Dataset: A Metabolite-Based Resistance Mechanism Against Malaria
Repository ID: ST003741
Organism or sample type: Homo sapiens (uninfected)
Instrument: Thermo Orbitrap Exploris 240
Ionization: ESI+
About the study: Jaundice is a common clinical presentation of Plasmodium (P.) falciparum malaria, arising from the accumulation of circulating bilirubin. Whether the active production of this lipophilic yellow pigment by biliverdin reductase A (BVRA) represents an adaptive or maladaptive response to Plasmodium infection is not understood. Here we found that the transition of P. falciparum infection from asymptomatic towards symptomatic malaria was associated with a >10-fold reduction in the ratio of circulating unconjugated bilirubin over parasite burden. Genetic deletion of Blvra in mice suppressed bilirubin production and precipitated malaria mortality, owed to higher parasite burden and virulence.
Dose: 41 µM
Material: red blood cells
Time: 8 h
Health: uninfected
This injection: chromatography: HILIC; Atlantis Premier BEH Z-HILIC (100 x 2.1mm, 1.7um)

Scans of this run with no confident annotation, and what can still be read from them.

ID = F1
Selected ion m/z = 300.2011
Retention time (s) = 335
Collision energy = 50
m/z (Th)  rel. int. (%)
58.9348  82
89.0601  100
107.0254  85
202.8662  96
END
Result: Best ion formula, uncertain: C12H30NO7+. Another ion of the same compound would help confirm this. Much of the strong signal is not assigned to this ion.

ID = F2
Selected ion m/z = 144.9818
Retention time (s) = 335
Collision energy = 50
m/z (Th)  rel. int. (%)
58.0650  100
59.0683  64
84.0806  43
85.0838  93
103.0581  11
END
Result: Likely inorganic or metal-containing ion. This scan alone may not settle the call. The spectrum may be mixed.

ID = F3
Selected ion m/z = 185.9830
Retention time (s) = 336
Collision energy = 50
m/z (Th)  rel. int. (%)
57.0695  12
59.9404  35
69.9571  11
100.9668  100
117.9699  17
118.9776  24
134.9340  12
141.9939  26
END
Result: Likely inorganic or metal-containing ion.

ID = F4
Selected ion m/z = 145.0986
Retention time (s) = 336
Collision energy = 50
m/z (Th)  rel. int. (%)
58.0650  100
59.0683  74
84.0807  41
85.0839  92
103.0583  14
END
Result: No confident match or formula. The spectrum may be mixed.

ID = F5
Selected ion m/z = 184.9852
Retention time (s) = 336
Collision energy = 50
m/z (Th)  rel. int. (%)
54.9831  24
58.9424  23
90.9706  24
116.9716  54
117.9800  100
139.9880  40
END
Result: Likely inorganic or metal-containing ion.

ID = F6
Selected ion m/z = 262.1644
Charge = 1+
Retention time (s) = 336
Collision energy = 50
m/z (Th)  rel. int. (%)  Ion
85.0282  100  C4H5O2+
145.0495  21  C6H9O4+
248.2028  19
262.1650  26  C12H24NO5+ precursor
END
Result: The ion is C12H24NO5+. Likely class: Fatty Acyls. This scan alone may not settle the call.

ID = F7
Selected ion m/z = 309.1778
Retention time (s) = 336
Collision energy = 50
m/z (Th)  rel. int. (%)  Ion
59.0493  21  C3H7O+
122.0713  19
166.0837  100  C7H13NNaO2+
253.8108  14
END
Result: Best ion formula, uncertain: C14H26N2NaO4+. The spectrum may be mixed.

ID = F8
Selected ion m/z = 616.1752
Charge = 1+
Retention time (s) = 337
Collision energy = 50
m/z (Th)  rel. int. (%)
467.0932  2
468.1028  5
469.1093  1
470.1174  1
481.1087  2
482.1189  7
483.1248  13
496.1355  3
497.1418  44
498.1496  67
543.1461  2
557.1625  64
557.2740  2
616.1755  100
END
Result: Ranked ion formulas (unconfirmed): C24H36NNaO14P+ 0.33.

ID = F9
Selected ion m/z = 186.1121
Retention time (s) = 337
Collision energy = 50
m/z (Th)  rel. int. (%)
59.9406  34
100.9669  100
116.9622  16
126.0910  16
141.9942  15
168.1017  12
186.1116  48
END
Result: The ion is C9H16NO3+. This scan alone may not settle the call. Much of the strong signal is not assigned to this ion. The spectrum may be mixed.

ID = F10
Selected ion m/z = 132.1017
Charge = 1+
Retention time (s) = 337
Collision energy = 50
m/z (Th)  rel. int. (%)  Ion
44.0494  7  C2H6N+
69.0698  13  C5H9+
86.0964  100  C5H12N+
132.1018  6  C6H14NO2+ precursor
END
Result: [M+H]+ of C6H13NO2; probably Leucine, CC(C)CC(N)C(=O)O or a near isomer. Likely class: Carboxylic acids and derivatives.
Possible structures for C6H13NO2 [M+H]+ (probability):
- 41% Leucine, CC(C)CC(N)C(=O)O
- 59% none of these

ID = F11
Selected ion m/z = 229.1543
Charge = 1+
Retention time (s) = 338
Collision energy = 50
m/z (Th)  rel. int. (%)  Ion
58.0650  13  C3H8N+
60.0807  11  C3H10N+
70.0650  52  C4H8N+
103.8599  5
114.0555  6  C5H8NO2+
124.0756  7  C7H10NO+
126.0903  6  C7H12NO+
142.0865  33  C7H12NO2+
164.8538  5
229.1545  100  C11H21N2O3+ precursor
END
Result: Tentatively Tmap, CC(C(=O)N1CCCC1C(=O)[O-])[N+](C)(C)C (C11H21N2O3, [M]+). Likely class: Carboxylic acids and derivatives.
Possible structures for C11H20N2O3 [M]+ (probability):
- 69% Tmap, CC(C(=O)N1CCCC1C(=O)[O-])[N+](C)(C)C
- 31% none of these

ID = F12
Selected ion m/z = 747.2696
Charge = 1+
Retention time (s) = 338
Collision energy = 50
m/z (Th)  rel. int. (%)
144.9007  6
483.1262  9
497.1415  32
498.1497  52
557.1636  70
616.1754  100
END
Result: Ranked ion formulas (unconfirmed): C41H44N2NaO8S+ 0.09.

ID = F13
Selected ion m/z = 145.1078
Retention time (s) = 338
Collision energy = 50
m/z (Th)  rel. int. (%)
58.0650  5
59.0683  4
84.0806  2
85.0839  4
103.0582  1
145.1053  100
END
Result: Unknown.

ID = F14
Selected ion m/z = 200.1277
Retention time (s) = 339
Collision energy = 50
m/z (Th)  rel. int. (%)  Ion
58.0652  100  C3H8N+
76.8890  34
141.0115  64
200.1273  59  C10H18NO3+ precursor
END
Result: Likely formula C10H17NO3 ([M+H]+, ion C10H18NO3+).

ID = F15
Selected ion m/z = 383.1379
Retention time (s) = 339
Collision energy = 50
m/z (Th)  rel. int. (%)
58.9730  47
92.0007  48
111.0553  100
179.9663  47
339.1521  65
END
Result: Best ion formula, uncertain: C16H23N4O5S+. This scan alone may not settle the call.
